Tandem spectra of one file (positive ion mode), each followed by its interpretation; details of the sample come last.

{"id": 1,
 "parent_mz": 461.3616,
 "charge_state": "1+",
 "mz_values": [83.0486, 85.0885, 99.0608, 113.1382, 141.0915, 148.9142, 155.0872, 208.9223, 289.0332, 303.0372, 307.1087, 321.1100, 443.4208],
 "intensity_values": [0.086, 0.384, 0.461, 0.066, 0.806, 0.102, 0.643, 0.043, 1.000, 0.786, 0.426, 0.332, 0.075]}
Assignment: Ion formula C29H49O4+; adduct and structure open. This scan alone may not settle the call. Much of the strong signal is not assigned to this ion. Eluted at 25.6 min.

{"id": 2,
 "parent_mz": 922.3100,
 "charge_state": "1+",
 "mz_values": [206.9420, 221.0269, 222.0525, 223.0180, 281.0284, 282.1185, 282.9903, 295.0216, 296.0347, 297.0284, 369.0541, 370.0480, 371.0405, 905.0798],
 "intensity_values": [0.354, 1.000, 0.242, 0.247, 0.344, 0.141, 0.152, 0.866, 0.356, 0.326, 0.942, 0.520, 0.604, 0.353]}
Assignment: Reads as siloxane background ion. This scan alone may not settle the call. (p = 0.93). Eluted at 25.0 min.

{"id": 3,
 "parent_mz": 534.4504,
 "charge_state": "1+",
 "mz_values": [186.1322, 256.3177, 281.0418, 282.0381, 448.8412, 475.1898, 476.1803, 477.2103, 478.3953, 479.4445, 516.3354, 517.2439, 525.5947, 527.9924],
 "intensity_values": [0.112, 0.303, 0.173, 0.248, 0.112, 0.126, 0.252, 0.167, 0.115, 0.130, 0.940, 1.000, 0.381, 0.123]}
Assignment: Ion formula probably C33H60NO4+. Eluted at 27.5 min.

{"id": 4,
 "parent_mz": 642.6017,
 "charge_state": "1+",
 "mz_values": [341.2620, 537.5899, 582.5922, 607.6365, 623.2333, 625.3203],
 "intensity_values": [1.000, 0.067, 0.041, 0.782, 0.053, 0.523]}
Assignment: Ion formula probably C39H80NO5+. This scan alone may not settle the call. Much of the strong signal is not assigned to this ion. Eluted at 25.0 min.

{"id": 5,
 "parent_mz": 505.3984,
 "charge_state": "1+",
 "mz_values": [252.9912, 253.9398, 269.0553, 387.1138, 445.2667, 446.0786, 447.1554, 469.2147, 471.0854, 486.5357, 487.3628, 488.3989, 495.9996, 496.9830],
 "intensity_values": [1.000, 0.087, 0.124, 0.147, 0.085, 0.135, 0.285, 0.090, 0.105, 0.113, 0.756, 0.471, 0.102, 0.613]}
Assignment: Ion formula probably C30H53N2O4+. This scan alone may not settle the call. Eluted at 24.8 min.

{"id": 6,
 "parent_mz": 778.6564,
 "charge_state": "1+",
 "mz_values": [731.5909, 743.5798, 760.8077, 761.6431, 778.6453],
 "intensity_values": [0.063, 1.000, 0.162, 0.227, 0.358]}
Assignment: Ion formula probably C47H88NO7+. This scan alone may not settle the call. Much of the strong signal is not assigned to this ion. Eluted at 26.5 min.

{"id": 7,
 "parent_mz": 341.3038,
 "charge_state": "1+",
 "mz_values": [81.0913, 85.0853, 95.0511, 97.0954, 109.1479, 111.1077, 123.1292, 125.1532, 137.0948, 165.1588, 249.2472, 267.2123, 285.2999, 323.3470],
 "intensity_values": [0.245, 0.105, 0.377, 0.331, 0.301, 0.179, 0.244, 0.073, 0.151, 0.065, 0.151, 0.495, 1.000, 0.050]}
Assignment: Ion formula probably C21H41O3+. This scan alone may not settle the call. Much of the strong signal is not assigned to this ion. Eluted at 25.0 min.

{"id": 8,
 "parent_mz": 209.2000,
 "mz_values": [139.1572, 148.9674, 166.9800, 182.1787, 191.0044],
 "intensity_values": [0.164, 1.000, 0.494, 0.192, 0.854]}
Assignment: Ion formula C13H25N2+; adduct and structure open. This scan alone may not settle the call. Much of the strong signal is not assigned to this ion. Eluted at 27.1 min.

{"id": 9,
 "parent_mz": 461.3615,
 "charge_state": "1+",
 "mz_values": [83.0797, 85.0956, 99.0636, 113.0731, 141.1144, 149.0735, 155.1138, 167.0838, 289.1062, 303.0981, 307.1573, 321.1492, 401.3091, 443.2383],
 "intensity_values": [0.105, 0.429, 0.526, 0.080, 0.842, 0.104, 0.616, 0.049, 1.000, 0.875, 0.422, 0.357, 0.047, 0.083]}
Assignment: Ion formula probably C29H49O4+. This ion alone may not settle the call. Much of the strong signal is not assigned to this ion. Eluted at 26.2 min.

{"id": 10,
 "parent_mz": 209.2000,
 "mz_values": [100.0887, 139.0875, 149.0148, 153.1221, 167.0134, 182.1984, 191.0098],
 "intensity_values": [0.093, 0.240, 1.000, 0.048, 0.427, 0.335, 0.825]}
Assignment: Ion formula probably C13H25N2+. This scan alone may not settle the call. Much of the strong signal is not assigned to this ion. Eluted at 24.7 min.

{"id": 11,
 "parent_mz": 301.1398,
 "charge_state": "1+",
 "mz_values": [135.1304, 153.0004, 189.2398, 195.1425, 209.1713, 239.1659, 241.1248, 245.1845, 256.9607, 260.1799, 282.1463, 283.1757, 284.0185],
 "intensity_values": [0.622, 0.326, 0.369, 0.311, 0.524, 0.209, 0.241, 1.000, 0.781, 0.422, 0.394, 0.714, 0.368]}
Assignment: Ion formula probably C16H22NaO4+. This scan alone may not settle the call. Eluted at 24.6 min.

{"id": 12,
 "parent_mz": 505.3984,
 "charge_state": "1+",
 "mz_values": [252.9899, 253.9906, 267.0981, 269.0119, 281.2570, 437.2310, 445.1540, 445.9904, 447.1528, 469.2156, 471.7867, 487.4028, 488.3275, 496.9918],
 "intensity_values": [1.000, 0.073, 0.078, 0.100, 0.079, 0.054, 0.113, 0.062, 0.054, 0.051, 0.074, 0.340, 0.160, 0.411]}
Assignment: Ion formula probably C30H53N2O4+. This scan alone may not settle the call. Much of the strong signal is not assigned to this ion. Eluted at 26.8 min.

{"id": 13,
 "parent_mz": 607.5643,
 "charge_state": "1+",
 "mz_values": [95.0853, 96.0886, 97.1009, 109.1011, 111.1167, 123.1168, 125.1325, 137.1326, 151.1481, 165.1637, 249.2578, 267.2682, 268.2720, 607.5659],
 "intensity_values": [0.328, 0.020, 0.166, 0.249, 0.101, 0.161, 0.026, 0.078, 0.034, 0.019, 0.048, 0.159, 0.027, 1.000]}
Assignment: Ion formula C39H75O4+; adduct and structure open. Likely class: Glycerolipids. (p = 1.00). Eluted at 24.9 min.
Fragment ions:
- 607.5659: C39H75O4+ precursor
- 267.2682: C18H35O+
- 249.2578: C18H33+
- 165.1637: C12H21+
- 151.1481: C11H19+
- 137.1326: C10H17+
- 125.1325: C9H17+
- 123.1168: C9H15+
- 111.1167: C8H15+
- 109.1011: C8H13+
- 97.1009: C7H13+
- 95.0853: C7H11+

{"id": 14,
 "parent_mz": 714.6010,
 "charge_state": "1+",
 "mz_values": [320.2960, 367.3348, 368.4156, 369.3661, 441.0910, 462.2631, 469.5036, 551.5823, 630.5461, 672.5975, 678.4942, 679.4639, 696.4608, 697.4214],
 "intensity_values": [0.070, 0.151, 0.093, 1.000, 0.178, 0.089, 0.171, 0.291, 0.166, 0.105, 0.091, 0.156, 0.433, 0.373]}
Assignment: Ion formula probably C45H80NO5+. Eluted at 26.9 min.

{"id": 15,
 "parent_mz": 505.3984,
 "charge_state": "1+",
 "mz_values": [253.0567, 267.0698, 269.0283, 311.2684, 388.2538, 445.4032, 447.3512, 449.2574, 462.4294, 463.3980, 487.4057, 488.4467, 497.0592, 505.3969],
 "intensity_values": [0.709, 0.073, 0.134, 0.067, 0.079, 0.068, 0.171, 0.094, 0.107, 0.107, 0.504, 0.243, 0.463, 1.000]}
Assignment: Ion formula probably C30H53N2O4+. This scan alone may not settle the call. Eluted at 25.2 min.

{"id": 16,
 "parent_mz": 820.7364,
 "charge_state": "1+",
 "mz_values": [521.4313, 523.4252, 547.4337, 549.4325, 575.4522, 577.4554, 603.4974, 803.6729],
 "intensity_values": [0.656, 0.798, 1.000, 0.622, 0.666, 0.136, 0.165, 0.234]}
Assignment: Ion formula C51H98NO6+; adduct and structure open. This scan alone may not settle the call. Much of the strong signal is not assigned to this ion. Eluted at 27.1 min.

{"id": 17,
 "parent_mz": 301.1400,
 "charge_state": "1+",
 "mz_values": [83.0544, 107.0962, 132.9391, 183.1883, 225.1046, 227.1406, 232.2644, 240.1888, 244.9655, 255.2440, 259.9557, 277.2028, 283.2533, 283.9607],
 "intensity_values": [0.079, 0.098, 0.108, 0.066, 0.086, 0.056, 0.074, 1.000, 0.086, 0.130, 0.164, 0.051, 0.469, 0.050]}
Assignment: Ion formula probably C16H22NaO4+. This scan alone may not settle the call. Eluted at 25.5 min.

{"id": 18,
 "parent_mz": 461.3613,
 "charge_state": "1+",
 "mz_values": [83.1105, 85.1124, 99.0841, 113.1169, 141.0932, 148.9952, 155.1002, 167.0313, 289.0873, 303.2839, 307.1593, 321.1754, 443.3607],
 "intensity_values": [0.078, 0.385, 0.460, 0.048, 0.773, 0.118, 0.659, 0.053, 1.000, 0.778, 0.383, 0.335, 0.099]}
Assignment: Ion formula probably C29H49O4+. This scan alone may not settle the call. Much of the strong signal is not assigned to this ion. Eluted at 26.8 min.

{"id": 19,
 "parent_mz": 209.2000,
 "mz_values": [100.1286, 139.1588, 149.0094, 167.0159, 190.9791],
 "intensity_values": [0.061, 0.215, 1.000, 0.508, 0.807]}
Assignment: Ion formula C13H25N2+; adduct and structure open. This scan alone may not settle the call. Much of the strong signal is not assigned to this ion. Eluted at 25.5 min.

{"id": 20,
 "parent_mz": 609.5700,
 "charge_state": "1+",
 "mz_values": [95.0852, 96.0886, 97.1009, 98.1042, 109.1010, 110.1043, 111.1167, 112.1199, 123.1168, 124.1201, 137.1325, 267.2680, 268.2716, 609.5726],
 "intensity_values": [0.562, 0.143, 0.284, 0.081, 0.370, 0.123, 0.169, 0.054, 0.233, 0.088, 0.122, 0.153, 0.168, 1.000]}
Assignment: Ion formula probably C39H75O4+. What was isolated is the M+2 isotope of that ion. (p = 0.57). Eluted at 25.0 min.

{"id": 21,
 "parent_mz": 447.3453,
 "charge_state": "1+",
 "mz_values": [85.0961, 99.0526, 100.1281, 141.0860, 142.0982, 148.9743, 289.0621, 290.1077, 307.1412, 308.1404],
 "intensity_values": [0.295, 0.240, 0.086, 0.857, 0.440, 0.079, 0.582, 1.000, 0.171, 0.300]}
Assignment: Ion formula C28H47O4+; adduct and structure open. This scan alone may not settle the call. Much of the strong signal is not assigned to this ion. Eluted at 26.9 min.

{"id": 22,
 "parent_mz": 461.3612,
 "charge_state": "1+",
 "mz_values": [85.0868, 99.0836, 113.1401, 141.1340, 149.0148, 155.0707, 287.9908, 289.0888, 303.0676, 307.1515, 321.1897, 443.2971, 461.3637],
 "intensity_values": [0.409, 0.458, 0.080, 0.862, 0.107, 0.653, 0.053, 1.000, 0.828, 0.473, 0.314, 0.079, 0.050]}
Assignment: Ion formula probably C29H49O4+. This ion alone may not settle the call. Much of the strong signal is not assigned to this ion. Eluted at 27.4 min.

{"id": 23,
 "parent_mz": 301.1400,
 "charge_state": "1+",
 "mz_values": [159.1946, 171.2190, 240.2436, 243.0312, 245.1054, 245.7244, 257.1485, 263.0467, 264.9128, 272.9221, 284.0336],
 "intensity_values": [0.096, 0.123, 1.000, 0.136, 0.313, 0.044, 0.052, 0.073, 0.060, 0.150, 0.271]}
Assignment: Ion formula C16H22NaO4+; adduct and structure open. This scan alone may not settle the call. Eluted at 27.2 min.

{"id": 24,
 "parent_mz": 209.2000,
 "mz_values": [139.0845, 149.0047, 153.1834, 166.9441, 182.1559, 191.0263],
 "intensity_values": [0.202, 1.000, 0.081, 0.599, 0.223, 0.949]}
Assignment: Ion formula probably C13H25N2+. This scan alone may not settle the call. Much of the strong signal is not assigned to this ion. Eluted at 25.1 min.

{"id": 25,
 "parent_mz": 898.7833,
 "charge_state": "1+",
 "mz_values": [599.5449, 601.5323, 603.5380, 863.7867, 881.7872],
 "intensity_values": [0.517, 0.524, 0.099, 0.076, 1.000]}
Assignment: Ion formula probably C57H104NO6+. This scan alone may not settle the call. Eluted at 27.3 min.

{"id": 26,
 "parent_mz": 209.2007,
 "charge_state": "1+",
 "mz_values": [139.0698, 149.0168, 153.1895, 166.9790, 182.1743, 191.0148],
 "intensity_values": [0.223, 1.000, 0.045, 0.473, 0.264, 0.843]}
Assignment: Ion formula C13H25N2+; adduct and structure open. This scan alone may not settle the call. Much of the strong signal is not assigned to this ion. Eluted at 25.8 min.

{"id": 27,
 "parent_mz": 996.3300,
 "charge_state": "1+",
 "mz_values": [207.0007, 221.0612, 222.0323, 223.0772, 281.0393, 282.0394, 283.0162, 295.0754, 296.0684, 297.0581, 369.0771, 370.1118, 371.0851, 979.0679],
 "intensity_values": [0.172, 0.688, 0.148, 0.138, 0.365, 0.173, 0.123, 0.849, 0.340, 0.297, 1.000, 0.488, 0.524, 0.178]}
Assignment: Reads as siloxane background ion. This scan alone may not settle the call. (p = 0.93). Eluted at 25.4 min.

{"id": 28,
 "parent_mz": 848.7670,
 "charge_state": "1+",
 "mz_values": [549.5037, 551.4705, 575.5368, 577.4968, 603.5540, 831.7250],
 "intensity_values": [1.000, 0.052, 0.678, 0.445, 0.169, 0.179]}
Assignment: Ion formula probably C53H102NO6+. Eluted at 27.6 min.

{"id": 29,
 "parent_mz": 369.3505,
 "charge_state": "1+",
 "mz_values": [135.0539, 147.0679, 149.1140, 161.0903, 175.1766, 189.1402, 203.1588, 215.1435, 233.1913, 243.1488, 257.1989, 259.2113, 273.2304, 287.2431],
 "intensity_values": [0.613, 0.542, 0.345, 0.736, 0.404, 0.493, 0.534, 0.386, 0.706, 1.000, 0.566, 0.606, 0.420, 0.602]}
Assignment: Ion formula C27H45+; adduct and structure open. This scan alone may not settle the call. Much of the strong signal is not assigned to this ion. Eluted at 26.6 min.

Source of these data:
MS platform: LTQ Velos ETD
Method: LC-MS/MS lipidomics, positive mode
Run type: pooled QC
Dataset: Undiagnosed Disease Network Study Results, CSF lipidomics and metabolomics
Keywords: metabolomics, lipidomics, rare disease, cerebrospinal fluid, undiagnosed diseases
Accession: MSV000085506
